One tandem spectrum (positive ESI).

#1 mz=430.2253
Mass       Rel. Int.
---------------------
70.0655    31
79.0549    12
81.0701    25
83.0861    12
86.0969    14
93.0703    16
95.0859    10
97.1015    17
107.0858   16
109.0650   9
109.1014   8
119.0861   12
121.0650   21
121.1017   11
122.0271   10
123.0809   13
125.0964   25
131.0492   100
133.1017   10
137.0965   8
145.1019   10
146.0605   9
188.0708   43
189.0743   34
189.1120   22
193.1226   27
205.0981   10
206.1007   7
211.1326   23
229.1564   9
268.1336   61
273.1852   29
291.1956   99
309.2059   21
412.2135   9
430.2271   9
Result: C21H36NO6S+; most likely C21H35NO6S as [M+H]+. No structure assigned. This scan alone may not settle the call. (p = 0.73). Eluted at 450 s.
Peak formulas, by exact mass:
430.2271: C21H36NO6S+ precursor
309.2059: C18H29O4+
291.1956: C18H27O3+
273.1852: C18H25O2+
211.1326: C12H19O3+
206.1007: C12H16NS+
193.1226: C12H17O2+
189.1120: C9H17O4+
189.0743: C12H13S+
188.0708: C11H10NO2+
146.0605: C9H8NO+
145.1019: C11H13+
137.0965: C9H13O+
133.1017: C10H13+
131.0492: C9H7O+
125.0964: C8H13O+
123.0809: C8H11O+
122.0271: C3H8NO2S+
121.1017: C9H13+
121.0650: C8H9O+
119.0861: C9H11+
109.1014: C8H13+
109.0650: C7H9O+
107.0858: C8H11+
97.1015: C7H13+
95.0859: C7H11+
93.0703: C7H9+
86.0969: C5H12N+
83.0861: C6H11+
81.0701: C6H9+
79.0549: C6H7+
70.0655: C4H8N+

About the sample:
Source given for the study: 818|Bacteroides thetaiotaomicron
Acquired on: Q Exactive
Treatment: Tomato extract
Extract: C18 SPE, methanol-water (1:1)
Medium: PSB
Method: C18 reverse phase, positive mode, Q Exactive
Time: 72 h
Data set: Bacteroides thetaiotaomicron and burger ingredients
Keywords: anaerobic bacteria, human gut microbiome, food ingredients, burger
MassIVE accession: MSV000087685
